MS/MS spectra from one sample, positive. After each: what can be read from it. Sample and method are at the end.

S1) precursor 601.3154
159.017 3 C4H9NaO3P+
179.067 12 C8H12NaO3+
180.072 2
213.029 2 C7H11NaO4P+
241.025 2
259.034 17
315.097 40
316.102 5
427.187 2 C19H33NaO7P+
443.182 4 C19H33NaO8P+
471.177 10 C20H33NaO9P+
472.182 2
499.247 13
500.249 3
501.261 6
527.240 14 C24H41NaO9P+ (C4H10O lost)
528.242 4
545.253 16 C24H43NaO10P+ (C4H8 lost)
546.255 5
601.315 100 C28H51NaO10P+ precursor
-> C28H51NaO10P+; most likely C28H51O10P as [M+Na]+. No structure assigned. This scan alone may not settle the call. Elutes at 7.7 min.

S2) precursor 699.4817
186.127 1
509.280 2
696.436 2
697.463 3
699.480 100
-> Tentative composition C40H68NaO8+. This scan alone may not settle the call. Elutes at 8.6 min.

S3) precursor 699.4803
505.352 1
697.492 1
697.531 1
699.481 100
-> Tentative composition C40H68NaO8+. This scan alone may not settle the call. Elutes at 8.6 min.

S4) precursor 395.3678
81.068 37 C6H9+
95.085 20 C7H11+
105.068 33
107.083 17
109.099 16
117.068 30 C9H9+
119.083 20
121.100 15 C9H13+
131.084 32 C10H11+
133.099 48
135.115 15 C10H15+
145.099 100
147.116 61 C11H15+
157.100 25 C12H13+
159.115 81
160.118 16
161.130 20
173.132 23 C13H17+
185.131 16 C14H17+
199.146 17 C15H19+
213.164 24 C16H21+
395.367 52 C29H47+ precursor
-> Tentative composition C29H47+. Class: Steroids and steroid derivatives. Elutes at 8.9 min.
Chance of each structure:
Ikshusterol, CCC(CCC(C)C1CCC2C3C(O)C=C4CC(O)CCC4(C)C3CCC12C)C(C)C as [M+H-2H2O]+, p=0.19
Stigmast-4-ene-3,6-diol, CCC(CCC(C)C1CCC2C3CC(O)C4=CC(O)CCC4(C)C3CCC12C)C(C)C as [M+H-2H2O]+, p=0.04
CCC(CCC(C)C1CCC2C3C=CC4=CC=CCC4(C)C3CCC12C)C(C)C as [M+H]+, p=0.04
not listed, p=0.73

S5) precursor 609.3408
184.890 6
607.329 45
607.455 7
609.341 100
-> Likely siloxane background ion. This scan alone may not settle the call. Elutes at 9.0 min.

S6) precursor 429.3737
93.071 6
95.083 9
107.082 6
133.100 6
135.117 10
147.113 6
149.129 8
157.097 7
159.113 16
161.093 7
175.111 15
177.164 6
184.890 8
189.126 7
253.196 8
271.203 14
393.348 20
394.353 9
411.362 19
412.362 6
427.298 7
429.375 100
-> Ion formula C29H49O2+; adduct and structure open. Elutes at 9.0 min.

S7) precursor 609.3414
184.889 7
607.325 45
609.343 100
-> Likely siloxane background ion. This scan alone may not settle the call. Elutes at 9.1 min.

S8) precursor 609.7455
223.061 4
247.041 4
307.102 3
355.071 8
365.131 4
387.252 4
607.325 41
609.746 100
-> Likely siloxane background ion. This scan alone may not settle the call. Elutes at 10.2 min.

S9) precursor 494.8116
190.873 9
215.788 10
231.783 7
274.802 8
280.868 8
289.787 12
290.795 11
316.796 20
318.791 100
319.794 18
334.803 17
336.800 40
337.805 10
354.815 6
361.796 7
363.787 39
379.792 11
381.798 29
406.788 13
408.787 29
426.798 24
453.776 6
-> Likely inorganic or metal-containing ion. Elutes at 10.3 min.

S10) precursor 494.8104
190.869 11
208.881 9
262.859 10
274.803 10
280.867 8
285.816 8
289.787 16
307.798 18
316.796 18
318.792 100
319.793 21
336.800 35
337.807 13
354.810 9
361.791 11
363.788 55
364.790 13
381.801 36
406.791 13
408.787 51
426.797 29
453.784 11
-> Likely inorganic or metal-containing ion. Elutes at 10.8 min.

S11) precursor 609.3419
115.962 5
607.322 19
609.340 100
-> Likely siloxane background ion. This scan alone may not settle the call. Elutes at 10.9 min.

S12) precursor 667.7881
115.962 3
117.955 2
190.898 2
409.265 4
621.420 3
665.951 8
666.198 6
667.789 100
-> Likely inorganic or metal-containing ion. This scan alone may not settle the call. Elutes at 11.0 min.

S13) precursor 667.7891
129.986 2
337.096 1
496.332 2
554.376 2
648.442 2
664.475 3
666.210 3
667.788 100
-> Likely inorganic or metal-containing ion. This scan alone may not settle the call. Elutes at 11.0 min.

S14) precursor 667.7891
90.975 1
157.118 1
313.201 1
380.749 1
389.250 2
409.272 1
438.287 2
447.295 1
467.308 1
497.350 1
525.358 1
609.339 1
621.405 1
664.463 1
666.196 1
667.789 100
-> Likely inorganic or metal-containing ion. This scan alone may not settle the call. Elutes at 11.1 min.

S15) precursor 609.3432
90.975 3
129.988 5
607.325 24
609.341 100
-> Tentative composition C34H50NaO8+. This scan alone may not settle the call. Elutes at 11.1 min.

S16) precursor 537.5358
281.294 16 C18H37N2+
282.277 100 C18H36NO+
283.282 23
299.304 27 C18H39N2O+
300.309 5
318.791 11
336.802 7
363.791 11
381.800 6
408.785 7
426.800 7
453.784 7
537.538 4 C34H69N2O2+ precursor
-> [M+H]+ of C34H68N2O2; a weak lead is N-[2-(hexadecanoylamino)ethyl]hexadecanamide, CCCCCCCCCCCCCCCC(=O)NCCNC(=O)CCCCCCCCCCCCCCC or something close to it. This scan alone may not settle the call. Elutes at 11.2 min.
Chance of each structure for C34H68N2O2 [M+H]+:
N-[2-(hexadecanoylamino)ethyl]hexadecanamide, CCCCCCCCCCCCCCCC(=O)NCCNC(=O)CCCCCCCCCCCCCCC, p=0.64
not listed, p=0.36

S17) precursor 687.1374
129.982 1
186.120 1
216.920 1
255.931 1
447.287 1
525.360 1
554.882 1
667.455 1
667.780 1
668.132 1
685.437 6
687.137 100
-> Likely inorganic or metal-containing ion. This scan alone may not settle the call. Elutes at 11.4 min.

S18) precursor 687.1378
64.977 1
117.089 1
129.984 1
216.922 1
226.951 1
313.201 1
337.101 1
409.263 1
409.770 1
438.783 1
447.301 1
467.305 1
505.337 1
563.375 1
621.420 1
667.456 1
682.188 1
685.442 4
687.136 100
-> Likely inorganic or metal-containing ion. This scan alone may not settle the call. Elutes at 11.5 min.

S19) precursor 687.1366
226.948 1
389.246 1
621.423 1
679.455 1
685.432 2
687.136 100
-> Likely inorganic or metal-containing ion. This scan alone may not settle the call. Elutes at 11.6 min.

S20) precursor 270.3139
102.126 4 C6H16N+
186.221 32 C12H28N+ (C6H12 lost)
187.226 6
270.314 100 C18H40N+ precursor
-> Tentative composition C18H40N+. Elutes at 12.2 min.

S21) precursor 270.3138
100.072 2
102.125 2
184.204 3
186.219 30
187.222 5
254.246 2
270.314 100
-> Ion formula C18H40N+; adduct and structure open. This scan alone may not settle the call. Elutes at 12.3 min.

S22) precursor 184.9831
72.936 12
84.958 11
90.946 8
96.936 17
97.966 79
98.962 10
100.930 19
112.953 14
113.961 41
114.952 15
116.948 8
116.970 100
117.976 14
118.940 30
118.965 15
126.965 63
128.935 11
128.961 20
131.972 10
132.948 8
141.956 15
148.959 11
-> Likely inorganic or metal-containing ion. Elutes at 12.3 min.

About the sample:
Species: Homo sapiens
Mass spectrometer: maXis
Study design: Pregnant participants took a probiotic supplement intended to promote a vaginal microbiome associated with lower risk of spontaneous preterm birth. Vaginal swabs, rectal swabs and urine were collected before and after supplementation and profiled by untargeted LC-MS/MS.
Treatment: after probiotic supplement
Method: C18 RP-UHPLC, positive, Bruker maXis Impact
Clinical group: pregnant
Material: rectal swab
Title: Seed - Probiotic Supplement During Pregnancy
